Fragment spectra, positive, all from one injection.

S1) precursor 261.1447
81.038 10
83.050 11 C5H7O+
84.043 89 C4H6NO+
84.082 12
86.096 50 C5H12N+
101.071 49 C4H9N2O+
102.054 25 C4H8NO2+
111.048 8
129.063 45
129.110 10
130.082 12
132.100 88
134.097 10
136.075 21 C8H10NO+
139.077 11
147.113 11 C6H15N2O2+
154.062 9
156.081 11
160.081 8
197.130 97
198.130 17
198.992 8
201.117 11
209.979 8
218.114 10
243.132 100 C11H19N2O4+ (H2O lost)
244.136 15
246.077 9
Annotation: C11H21N2O5+; most likely C11H20N2O5 as [M+H]+. No structure assigned. This scan alone may not settle the call. Estimated probability 0.74. It comes off at 0.7 min.
Ranked candidates for C11H20N2O5 [M+H]+: glutamylisoleucine, CCC(C)C(NC(=O)C(N)CCC(=O)O)C(=O)O 0.06; Glu-Leu, CC(C)CC(NC(=O)C(N)CCC(=O)O)C(=O)O 0.05; gamma-Glutamylleucine, CC(C)CC(NC(=O)CCC(N)C(=O)O)C(=O)O 0.03; none of these 0.86

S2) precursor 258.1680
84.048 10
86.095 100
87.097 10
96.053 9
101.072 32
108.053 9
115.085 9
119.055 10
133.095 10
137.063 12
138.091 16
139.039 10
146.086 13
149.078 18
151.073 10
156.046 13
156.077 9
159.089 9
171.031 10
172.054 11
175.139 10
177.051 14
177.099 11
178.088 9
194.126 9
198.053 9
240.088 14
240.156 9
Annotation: Tentative composition C13H24NO4+. This scan alone may not settle the call. Some main peaks are unassigned, so the spectrum may be mixed. It comes off at 0.7 min.

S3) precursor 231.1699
86.096 93 C5H12N+
87.100 5
116.071 4 C5H10NO2+
117.075 2
129.104 3
147.114 2
185.167 12
187.143 5 C9H19N2O2+ (C2H4O lost)
200.070 4
213.156 4
215.095 15
229.102 2
229.154 18
231.170 100 C11H23N2O3+ (precursor)
Annotation: C11H23N2O3+; most likely C11H22N2O3 as [M+H]+. No structure assigned. This scan alone may not settle the call. Estimated probability 0.90. It comes off at 0.7 min.
Ranked candidates for C11H22N2O3 [M+H]+: H-Ile-Val-OH, CCC(C)C(N)C(=O)NC(C(=O)O)C(C)C 0.18; Leucylvaline, CC(C)CC(N)C(=O)NC(C(=O)O)C(C)C 0.08; none of these 0.74

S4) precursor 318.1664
84.046 38
84.080 16 C5H10N+
86.096 75 C5H12N+
99.056 12
102.055 48 C4H8NO2+
116.070 22 C5H10NO2+
124.039 15 C6H6NO2+
132.103 88
141.066 29 C6H9N2O2+
141.112 12
158.091 30 C6H12N3O2+
159.077 100 C9H9N3+•
160.073 12
161.092 22 C6H13N2O3+
169.059 28 C7H9N2O3+
186.087 24 C7H12N3O3+
187.072 72 C10H9N3O+•
189.088 17 C10H11N3O+•
197.130 23
200.093 15 C12H12N2O+•
201.124 56 C9H17N2O3+
203.138 16 C9H19N2O3+
243.129 18
253.134 13
254.148 22 C12H20N3O3+ (CH2O2 + H2O lost)
283.126 17 C13H19N2O5+ (H2O + NH3 lost)
316.117 34
316.154 20
Annotation: Tentative composition C13H24N3O6+. Estimated probability 0.55. It comes off at 0.7 min.
Ranked candidates for C13H23N3O6 [M+H]+: Asp-Ala-Ile, CCC(C)C(NC(=O)C(C)NC(=O)C(N)CC(=O)O)C(=O)O 0.14; Gly-Glu-Leu, CC(C)CC(NC(=O)C(CCC(=O)O)NC(=O)CN)C(=O)O 0.07; Gly-Glu-Ile, CCC(C)C(NC(=O)C(CCC(=O)O)NC(=O)CN)C(=O)O 0.06; Ala-Asp-Leu, CC(C)CC(NC(=O)C(CC(=O)O)NC(=O)C(C)N)C(=O)O 0.05; Glu-Gly-Ile, CCC(C)C(NC(=O)CNC(=O)C(N)CCC(=O)O)C(=O)O 0.05; none of these 0.63

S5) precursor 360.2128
81.033 10 C5H5O+
84.081 35 C5H10N+
86.048 5
86.096 100 C5H12N+
87.058 9
105.070 7 C8H9+
129.102 18 C6H13N2O+
133.072 5
140.110 6
144.087 7
145.062 5
148.061 16
151.062 5
157.173 5
185.165 95 C10H21N2O+
186.169 13
202.078 7
208.116 6
213.160 60 C11H21N2O2+
214.162 25
230.079 12 C10H14O6+•
230.138 5 C11H20NO4+
240.071 5
247.127 53 C10H19N2O5+
248.142 6
270.127 5
340.121 6
360.217 5
Annotation: Tentatively Ile-Val-Glu, CCC(C)C(N)C(=O)NC(C(=O)NC(CCC(=O)O)C(=O)O)C(C)C or a related isomer (C16H29N3O6, [M+H]+). Estimated probability 0.51. It comes off at 0.6 min.
Ranked candidates for C16H29N3O6 [M+H]+: Leu-Val-Glu, CC(C)CC(N)C(=O)NC(C(=O)NC(CCC(=O)O)C(=O)O)C(C)C 0.18; Ile-Val-Glu, CCC(C)C(N)C(=O)NC(C(=O)NC(CCC(=O)O)C(=O)O)C(C)C 0.09; Val-Leu-Glu, CC(C)CC(NC(=O)C(N)C(C)C)C(=O)NC(CCC(=O)O)C(=O)O 0.04; none of these 0.69

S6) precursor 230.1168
84.081 5 C5H10N+
86.094 14
98.975 5
106.063 5
114.091 10 C6H12NO+
116.067 8
119.049 5 C8H7O+
120.081 13 C8H10N+
129.094 5
130.087 17 C6H12NO2+
132.106 5
147.067 6 C9H9NO+•
154.071 5
172.075 6 C11H10NO+ (C3H6O lost)
172.108 5
184.134 7
187.142 8
191.074 6
198.110 5
200.071 15 C12H10NO2+ (C2H6 lost)
201.068 9
201.164 5
203.126 6
212.104 6
215.093 56 C13H13NO2+•
216.077 8
225.176 6
230.116 100 C14H16NO2+ (precursor)
Annotation: C14H16NO2+; most likely C14H15NO2 as [M+H]+. No structure assigned. Estimated probability 0.76. It comes off at 0.6 min.

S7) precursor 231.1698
84.080 5 C5H10N+
86.096 100 C5H12N+
87.100 7
118.082 3
129.102 3
147.110 5
154.066 3
172.076 5
173.129 2
185.164 5 C10H21N2O+ (CH2O2 lost)
187.143 5 C9H19N2O2+ (C2H4O lost)
197.132 2
200.067 6
213.157 3
214.086 2
215.094 25
215.142 2
229.156 5
231.170 92 C11H23N2O3+ (precursor)
Annotation: C11H23N2O3+; most likely C11H22N2O3 as [M+H]+. No structure assigned. Likely class: Carboxylic acids and derivatives. This scan alone may not settle the call. Estimated probability 0.82. It comes off at 0.7 min.

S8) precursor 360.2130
84.042 8
84.082 8 C5H10N+
86.096 100 C5H12N+
129.098 14
132.104 6
140.048 6
148.061 24 C5H10NO4+
156.080 7 C11H10N+
185.056 6 C7H9N2O4+
185.167 90
186.165 16
195.030 8
199.174 7
200.183 6
203.080 13
213.160 74 C11H21N2O2+
214.164 34
216.064 8
216.121 8
229.114 8
230.078 10 C10H14O6+•
231.089 6
247.127 47 C10H19N2O5+
248.137 6
255.038 6
280.129 6 C13H18N3O4+ (C3H12O2 lost)
358.149 8
358.198 6
Annotation: C16H30N3O6+; most likely C16H29N3O6 as [M+H]+. No structure assigned. Estimated probability 0.73. It comes off at 0.6 min.
Ranked candidates for C16H29N3O6 [M+H]+: Leu-Val-Glu, CC(C)CC(N)C(=O)NC(C(=O)NC(CCC(=O)O)C(=O)O)C(C)C 0.22; Ile-Val-Glu, CCC(C)C(N)C(=O)NC(C(=O)NC(CCC(=O)O)C(=O)O)C(C)C 0.14; Val-Leu-Glu, CC(C)CC(NC(=O)C(N)C(C)C)C(=O)NC(CCC(=O)O)C(=O)O 0.05; Val-Ile-Glu, CCC(C)C(NC(=O)C(N)C(C)C)C(=O)NC(CCC(=O)O)C(=O)O 0.05; none of these 0.54

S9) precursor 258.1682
84.046 14
86.096 100 C5H12N+
102.053 11
112.088 5
116.068 6
121.069 10
132.104 16
136.921 6
148.099 7
153.057 5
157.022 6
157.134 7
158.053 10
158.092 6
162.093 7
166.063 6
169.055 6
169.092 9
182.130 5
183.105 13
184.093 6
194.094 6
212.079 8
221.085 6
224.040 6
228.065 7
242.156 6
243.133 6
Annotation: Tentative composition C13H24NO4+. This scan alone may not settle the call. Estimated probability 0.80. It comes off at 0.7 min.

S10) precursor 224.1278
75.059 10
98.973 7
107.051 7
107.085 6 C8H11+
118.027 9 C7H4NO+
121.026 23
121.072 10
123.094 6
127.089 7
134.061 5
138.017 6 C6H4NO3+ (C6H14 lost)
151.019 7
152.063 6
152.151 6
163.060 8
165.055 100 C9H9O3+ (C3H9N lost)
166.059 10
172.045 5
177.100 7
179.087 5
179.160 10
181.043 5
182.985 6
195.092 5
205.046 12
205.070 5
207.114 6
224.129 37 C12H18NO3+ (precursor)
Annotation: Tentative composition C12H18NO3+. Estimated probability 0.80. It comes off at 0.7 min.

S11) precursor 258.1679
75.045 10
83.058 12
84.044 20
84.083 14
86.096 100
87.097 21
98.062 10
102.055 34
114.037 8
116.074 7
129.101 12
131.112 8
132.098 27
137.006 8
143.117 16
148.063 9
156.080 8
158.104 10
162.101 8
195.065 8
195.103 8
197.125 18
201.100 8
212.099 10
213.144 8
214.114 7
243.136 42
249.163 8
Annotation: Tentative composition C13H24NO4+. This scan alone may not settle the call. It comes off at 0.6 min.

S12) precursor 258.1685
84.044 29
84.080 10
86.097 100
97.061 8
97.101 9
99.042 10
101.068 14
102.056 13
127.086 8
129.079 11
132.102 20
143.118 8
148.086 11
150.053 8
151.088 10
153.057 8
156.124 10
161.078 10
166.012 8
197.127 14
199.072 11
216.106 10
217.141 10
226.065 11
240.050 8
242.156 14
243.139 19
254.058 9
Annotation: Tentative formulas, best first: C13H24NO4+ (43% of fragment height). Fragments with one fitting formula: 97.101 C7H13+, 86.097 C5H12N+, 84.080 C5H10N+, 84.044 C4H6NO+. Commonly read as 86.097 (leucine or isoleucine immonium), 84.044 (glutamate or glutamine fragment), though other structures fit. It comes off at 0.7 min.

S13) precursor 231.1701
84.081 3
86.096 100 C5H12N+
87.098 3
118.086 6 C5H12NO2+
147.112 3
154.065 3
172.077 4
185.164 5 C10H21N2O+ (CH2O2 lost)
187.143 4
200.069 6
214.081 2
215.094 21
215.139 2
216.094 2
229.156 4
231.169 78 C11H23N2O3+ (precursor)
Annotation: C11H23N2O3+; most likely C11H22N2O3 as [M+H]+. No structure assigned. This scan alone may not settle the call. Estimated probability 0.82. It comes off at 0.7 min.

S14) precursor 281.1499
83.061 2
84.082 4
86.097 8 C5H12N+
91.056 4
110.071 5
113.022 3
116.071 2
119.048 10 C8H7O+
134.063 4
136.075 100 C8H10NO+
137.078 5
169.136 2
181.103 3
182.077 4
208.058 2
215.139 8 C10H19N2O3+ (C4H2O lost)
216.136 3
218.115 3
221.102 3
233.129 2
235.143 6 C13H19N2O2+ (CH2O2 lost)
236.093 2
236.127 3
258.138 3
263.110 3
273.175 4
279.136 11
281.150 40 C14H21N2O4+ (precursor)
Annotation: Tentatively Tyrosyl-Valine, CC(C)C(NC(=O)C(N)Cc1ccc(O)cc1)C(=O)O or a related isomer (C14H20N2O4, [M+H]+). Likely class: Carboxylic acids and derivatives. Estimated probability 0.55. It comes off at 0.6 min.
Ranked candidates for C14H20N2O4 [M+H]+: Tyrosyl-Valine, CC(C)C(NC(=O)C(N)Cc1ccc(O)cc1)C(=O)O 0.55; Val-Tyr, CC(C)C(N)C(=O)NC(Cc1ccc(O)cc1)C(=O)O 0.03; none of these 0.42

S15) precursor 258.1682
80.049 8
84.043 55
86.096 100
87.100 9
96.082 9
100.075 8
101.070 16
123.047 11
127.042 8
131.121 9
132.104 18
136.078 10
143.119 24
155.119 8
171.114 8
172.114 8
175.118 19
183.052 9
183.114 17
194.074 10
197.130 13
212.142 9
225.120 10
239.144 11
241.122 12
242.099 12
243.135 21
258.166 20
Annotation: Tentative composition C13H24NO4+. The call may need more than this one scan. It comes off at 0.6 min.

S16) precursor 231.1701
84.081 3
86.096 100 C5H12N+
87.101 6
118.084 4
132.100 5 C6H14NO2+ (C5H9NO lost)
147.112 4 C6H15N2O2+ (C5H8O lost)
185.164 8 C10H21N2O+ (CH2O2 lost)
187.144 6 C9H19N2O2+ (C2H4O lost)
200.070 4
215.094 17
215.138 6 C10H19N2O3+ (CH4 lost)
216.097 2
229.156 8
231.170 89 C11H23N2O3+ (precursor)
Annotation: C11H23N2O3+; most likely C11H22N2O3 as [M+H]+. No structure assigned. Estimated probability 0.94. It comes off at 0.7 min.
Ranked candidates for C11H22N2O3 [M+H]+: CCCCNCC(=O)NC(C(=O)O)C(C)C 0.06; Leucylvaline, CC(C)CC(N)C(=O)NC(C(=O)O)C(C)C 0.04; none of these 0.90

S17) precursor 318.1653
84.044 93 C4H6NO+
86.097 86
87.059 26
102.055 100 C4H8NO2+
103.056 22
113.070 39 C5H9N2O+
124.039 21 C6H6NO2+
132.101 60 C6H14NO2+
141.064 43 C6H9N2O2+
142.049 16 C6H8NO3+
147.116 17 C11H15+
158.092 38 C6H12N3O2+
159.074 95
160.081 13
161.089 49
186.088 33
187.073 67 C10H9N3O+•
189.086 40 C7H13N2O4+
197.128 18 C10H17N2O2+
211.088 23
223.027 14
233.148 15 C10H21N2O4+ (C3H3NO2 lost)
246.149 16
254.152 22
257.096 13
283.127 47 C13H19N2O5+ (H2O + NH3 lost)
299.168 19
316.116 20
Annotation: Tentative composition C13H24N3O6+. Estimated probability 0.55. It comes off at 0.7 min.
Ranked candidates for C13H23N3O6 [M+H]+: Gly-Glu-Leu, CC(C)CC(NC(=O)C(CCC(=O)O)NC(=O)CN)C(=O)O 0.14; Glu-Gly-Ile, CCC(C)C(NC(=O)CNC(=O)C(N)CCC(=O)O)C(=O)O 0.05; Gly-Glu-Ile, CCC(C)C(NC(=O)C(CCC(=O)O)NC(=O)CN)C(=O)O 0.05; Glu-Gly-Leu, CC(C)CC(NC(=O)CNC(=O)C(N)CCC(=O)O)C(=O)O 0.05; none of these 0.71

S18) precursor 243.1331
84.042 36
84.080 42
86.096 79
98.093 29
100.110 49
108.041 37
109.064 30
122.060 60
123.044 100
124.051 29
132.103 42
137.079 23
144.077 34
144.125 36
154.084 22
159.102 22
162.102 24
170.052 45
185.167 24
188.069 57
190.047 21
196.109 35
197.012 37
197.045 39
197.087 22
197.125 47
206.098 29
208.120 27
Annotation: Tentative composition C11H19N2O4+. It comes off at 0.7 min.

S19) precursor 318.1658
84.044 29 C4H6NO+
85.029 12 C4H5O2+
86.096 100 C5H12N+
87.055 12 C3H7N2O+
102.054 47 C4H8NO2+
112.084 11
116.073 18
124.041 15
130.087 14 C6H12NO2+
131.071 15
132.101 27 C6H14NO2+
140.033 11 C6H6NO3+
141.066 65 C6H9N2O2+
158.086 25
159.076 75 C6H11N2O3+
160.080 29
183.152 12
184.104 11
186.088 17
187.074 36 C12H11O2+
189.087 50 C7H13N2O4+
202.122 13
203.138 17 C9H19N2O3+
211.082 11 C10H13NO4+•
228.108 12 C10H16N2O4+•
237.124 12 C12H17N2O3+ (CH7NO3 lost)
243.164 11
248.117 11
Annotation: Tentative composition C13H24N3O6+. Estimated probability 0.56. It comes off at 0.7 min.
Ranked candidates for C13H23N3O6 [M+H]+: Gly-Glu-Leu, CC(C)CC(NC(=O)C(CCC(=O)O)NC(=O)CN)C(=O)O 0.14; Leu-Glu-Gly, CC(C)CC(N)C(=O)NC(CCC(=O)O)C(=O)NCC(=O)O 0.09; Glu-Gly-Ile, CCC(C)C(NC(=O)CNC(=O)C(N)CCC(=O)O)C(=O)O 0.05; Gly-Glu-Ile, CCC(C)C(NC(=O)C(CCC(=O)O)NC(=O)CN)C(=O)O 0.04; none of these 0.68

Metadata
Sample origin: Homo sapiens
Mass spectrometer: maXis
Clinical group: healthy
Method: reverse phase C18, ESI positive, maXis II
Material: feces
Extract: methanol-water (1:1)
Project: twin study
Keywords: fecal, NAFLD, twins
Repository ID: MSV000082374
